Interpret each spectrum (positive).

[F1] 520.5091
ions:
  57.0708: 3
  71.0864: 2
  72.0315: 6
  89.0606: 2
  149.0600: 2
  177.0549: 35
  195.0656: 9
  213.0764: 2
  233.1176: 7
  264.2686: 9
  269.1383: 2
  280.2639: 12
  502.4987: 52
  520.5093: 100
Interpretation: Ion C34H66NO2+, likely [M+H-H2O]+ of C34H67NO3; structure open. A better scan would help confirm this. Eluted at 26.4 min.
Annotated peaks: 57.0708: C4H9+ | 264.2686: C18H34N+ | 280.2639: C18H34NO+ | 502.4987: C34H64NO+ loss of H2O | 520.5093: precursor

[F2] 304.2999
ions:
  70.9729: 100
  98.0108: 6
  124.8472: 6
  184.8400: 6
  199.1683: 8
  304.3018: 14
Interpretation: Best ion formula, uncertain: C21H38N+. Some main peaks are unassigned, so the spectrum may be mixed. Eluted at 26.2 min.

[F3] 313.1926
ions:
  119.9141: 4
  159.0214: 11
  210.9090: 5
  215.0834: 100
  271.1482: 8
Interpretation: Ion C17H30O3P+, likely [M+H]+ of C17H29O3P; structure open. Eluted at 26.1 min.
Annotated peaks: 159.0214: C6H8O3P+ | 215.0834: C10H16O3P+ loss of C7H14

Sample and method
Instrument: Q Exactive
Sample: material: lipid standard mix; run type: standard
Data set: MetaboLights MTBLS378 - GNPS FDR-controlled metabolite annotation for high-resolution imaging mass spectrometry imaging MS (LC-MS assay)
